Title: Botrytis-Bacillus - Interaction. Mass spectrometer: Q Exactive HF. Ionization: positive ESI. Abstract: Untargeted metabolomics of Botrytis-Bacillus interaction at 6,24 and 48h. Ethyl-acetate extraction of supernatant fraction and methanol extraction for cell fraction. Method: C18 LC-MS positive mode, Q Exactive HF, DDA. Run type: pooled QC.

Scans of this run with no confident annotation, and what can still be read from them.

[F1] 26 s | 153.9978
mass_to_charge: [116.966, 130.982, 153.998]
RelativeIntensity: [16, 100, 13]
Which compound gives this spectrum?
Reads as inorganic or metal-containing ion.

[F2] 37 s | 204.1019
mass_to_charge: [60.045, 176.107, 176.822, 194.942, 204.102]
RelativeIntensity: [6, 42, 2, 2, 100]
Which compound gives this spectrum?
Likely formula C12H13NO2 ([M+H]+, ion C12H14NO2+).
Peak assignments: 204.102: C12H14NO2+ precursor; 176.107: C11H14NO+ (loss of CO); 60.045: C2H6NO+ (loss of C10H8O)

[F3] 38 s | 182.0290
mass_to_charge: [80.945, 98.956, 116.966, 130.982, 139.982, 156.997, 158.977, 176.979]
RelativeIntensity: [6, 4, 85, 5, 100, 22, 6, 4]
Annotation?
Reads as inorganic or metal-containing ion.

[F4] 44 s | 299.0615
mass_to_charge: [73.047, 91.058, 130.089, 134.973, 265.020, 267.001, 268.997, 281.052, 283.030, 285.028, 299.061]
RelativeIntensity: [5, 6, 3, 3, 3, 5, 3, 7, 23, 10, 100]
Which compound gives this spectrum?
Reads as metal adduct ion.

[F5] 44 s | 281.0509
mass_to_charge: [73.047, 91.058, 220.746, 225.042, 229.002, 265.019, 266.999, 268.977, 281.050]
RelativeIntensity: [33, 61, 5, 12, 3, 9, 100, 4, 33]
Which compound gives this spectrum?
Reads as siloxane background ion.

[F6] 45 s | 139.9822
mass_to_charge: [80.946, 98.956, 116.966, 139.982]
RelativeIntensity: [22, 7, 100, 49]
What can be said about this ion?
Reads as inorganic or metal-containing ion.

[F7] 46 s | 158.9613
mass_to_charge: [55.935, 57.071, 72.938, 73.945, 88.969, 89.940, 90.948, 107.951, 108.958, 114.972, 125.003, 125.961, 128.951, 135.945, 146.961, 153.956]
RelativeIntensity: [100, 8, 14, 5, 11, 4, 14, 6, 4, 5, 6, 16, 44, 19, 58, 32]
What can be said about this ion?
Reads as inorganic or metal-containing ion.

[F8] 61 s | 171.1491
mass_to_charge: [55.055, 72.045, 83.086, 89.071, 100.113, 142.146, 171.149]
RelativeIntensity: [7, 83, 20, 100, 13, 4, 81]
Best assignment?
Likely formula C9H18N2O ([M+H]+, ion C9H19N2O+).
Candidates for C9H18N2O [M+H]+, with the chance of each: 3-Cyclohexyl-1,1-dimethylurea, CN(C)C(=O)NC1CCCCC1, p=28%; not listed, p=72%
Peak assignments: 171.149: C9H19N2O+ precursor; 100.113: C6H14N+ (loss of C3H5NO); 89.071: C3H9N2O+ (loss of C6H10); 83.086: C6H11+ (loss of C3H8N2O); 72.045: C3H6NO+ (loss of C6H13N); 55.055: C4H7+ (loss of C5H12N2O)

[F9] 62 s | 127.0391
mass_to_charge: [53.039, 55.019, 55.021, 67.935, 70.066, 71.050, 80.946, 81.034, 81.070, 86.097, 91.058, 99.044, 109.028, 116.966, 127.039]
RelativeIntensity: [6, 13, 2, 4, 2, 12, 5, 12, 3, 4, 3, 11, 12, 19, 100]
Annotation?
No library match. No formula scored well. Neutral losses: H2O to 109.028, CO to 99.044, CH2O2 to 81.034, C2H2O3 to 53.039. Small ions: 109.028 C6H5O2+, 99.044 C5H7O2+, 81.034 C5H5O+, 71.050 C4H7O+.

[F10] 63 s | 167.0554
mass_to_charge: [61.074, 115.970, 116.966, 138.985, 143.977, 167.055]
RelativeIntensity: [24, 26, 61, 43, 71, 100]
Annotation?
Reads as inorganic or metal-containing ion. This scan alone may not settle the call.

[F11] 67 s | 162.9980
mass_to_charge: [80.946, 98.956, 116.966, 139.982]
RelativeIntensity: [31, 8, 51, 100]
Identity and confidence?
Reads as inorganic or metal-containing ion.

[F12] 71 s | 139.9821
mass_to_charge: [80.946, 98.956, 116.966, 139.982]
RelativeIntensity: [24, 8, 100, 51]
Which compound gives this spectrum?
Reads as inorganic or metal-containing ion.

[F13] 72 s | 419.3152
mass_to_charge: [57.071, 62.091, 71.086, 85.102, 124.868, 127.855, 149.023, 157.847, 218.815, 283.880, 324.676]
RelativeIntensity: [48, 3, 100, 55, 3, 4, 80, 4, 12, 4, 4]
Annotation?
Likely formula C26H42O4 ([M+H]+, ion C26H43O4+). Class: Benzene and substituted derivatives.
Candidates for C26H42O4 [M+H]+, with the chance of each: Diisononyl phthalate, CC(C)CCCCCCOC(=O)c1ccccc1C(=O)OCCCCCCC(C)C, p=30%; Bis(3,5,5-trimethylhexyl) phthalate, CC(CCOC(=O)c1ccccc1C(=O)OCCC(C)CC(C)(C)C)CC(C)(C)C, p=5%; bis(2,4-dimethylheptyl) benzene-1,2-dicarboxylate, CCCC(C)CC(C)COC(=O)c1ccccc1C(=O)OCC(C)CC(C)CCC, p=3%; not listed, p=62%
Peak assignments: 149.023: C8H5O3+; 85.102: C6H13+; 71.086: C5H11+; 57.071: C4H9+

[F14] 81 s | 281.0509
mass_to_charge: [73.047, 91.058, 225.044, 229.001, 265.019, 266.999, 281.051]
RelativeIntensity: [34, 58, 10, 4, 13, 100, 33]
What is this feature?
Reads as siloxane background ion.

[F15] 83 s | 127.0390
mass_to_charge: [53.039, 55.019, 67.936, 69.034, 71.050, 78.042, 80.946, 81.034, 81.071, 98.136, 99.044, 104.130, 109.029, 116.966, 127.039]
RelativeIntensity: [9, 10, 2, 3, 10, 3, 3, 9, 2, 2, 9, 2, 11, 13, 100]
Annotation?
Composition C6H7O3+; not identified further.
Peak assignments: 127.039: C6H7O3+ precursor; 109.029: C6H5O2+ (loss of H2O); 99.044: C5H7O2+ (loss of CO); 81.034: C5H5O+ (loss of CH2O2); 71.050: C4H7O+ (loss of C2O2); 69.034: C4H5O+ (loss of C2H2O2); 55.019: C3H3O+ (loss of C3H4O2); 53.039: C4H5+ (loss of C2H2O3)

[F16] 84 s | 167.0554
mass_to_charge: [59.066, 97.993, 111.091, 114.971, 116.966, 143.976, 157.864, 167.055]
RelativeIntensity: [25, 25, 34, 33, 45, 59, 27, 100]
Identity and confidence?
Reads as inorganic or metal-containing ion. This scan alone may not settle the call.

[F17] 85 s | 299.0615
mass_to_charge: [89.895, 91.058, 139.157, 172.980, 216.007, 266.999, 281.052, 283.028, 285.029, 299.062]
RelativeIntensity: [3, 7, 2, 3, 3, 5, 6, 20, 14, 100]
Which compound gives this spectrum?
Reads as metal adduct ion.

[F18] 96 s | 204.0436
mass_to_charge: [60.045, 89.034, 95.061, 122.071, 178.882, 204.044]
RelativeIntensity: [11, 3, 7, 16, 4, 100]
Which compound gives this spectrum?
Likely formula C6H9N3O3S ([M+H]+, ion C6H10N3O3S+).
Peak assignments: 204.044: C6H10N3O3S+ precursor; 122.071: C6H8N3+ (loss of H2O3S); 95.061: C5H7N2+ (loss of CH3NO3S); 89.034: C2H5N2O2+ (loss of C4H5NOS); 60.045: C2H6NO+ (loss of C4H4N2O2S)

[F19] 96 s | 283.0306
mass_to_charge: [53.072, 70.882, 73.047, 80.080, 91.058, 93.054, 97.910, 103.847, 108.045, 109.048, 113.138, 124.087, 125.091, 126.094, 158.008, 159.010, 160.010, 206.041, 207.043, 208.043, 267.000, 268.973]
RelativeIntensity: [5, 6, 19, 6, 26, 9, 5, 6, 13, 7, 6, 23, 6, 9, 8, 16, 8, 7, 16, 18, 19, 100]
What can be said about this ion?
Reads as inorganic or metal-containing ion. This scan alone may not settle the call.

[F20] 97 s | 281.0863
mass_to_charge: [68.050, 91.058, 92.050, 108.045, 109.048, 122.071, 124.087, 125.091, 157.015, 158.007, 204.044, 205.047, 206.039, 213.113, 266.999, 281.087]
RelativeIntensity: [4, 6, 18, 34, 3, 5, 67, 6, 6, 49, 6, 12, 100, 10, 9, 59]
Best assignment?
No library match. No formula scored well. Small ions: 124.087 C6H10N3+, 122.071 C6H8N3+.

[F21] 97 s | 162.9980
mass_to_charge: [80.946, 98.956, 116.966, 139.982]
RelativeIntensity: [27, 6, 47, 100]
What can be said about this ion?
Reads as inorganic or metal-containing ion.

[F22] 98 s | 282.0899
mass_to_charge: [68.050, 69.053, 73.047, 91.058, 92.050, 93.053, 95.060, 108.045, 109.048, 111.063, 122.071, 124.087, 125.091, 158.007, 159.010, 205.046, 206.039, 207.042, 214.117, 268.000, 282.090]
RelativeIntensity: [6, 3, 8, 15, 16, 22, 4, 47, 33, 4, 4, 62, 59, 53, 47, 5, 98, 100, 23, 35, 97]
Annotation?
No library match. No formula scored well. Small ions: 124.087 C6H10N3+, 108.045 C6H6NO+, 92.050 C6H6N+, 68.050 C4H6N+.
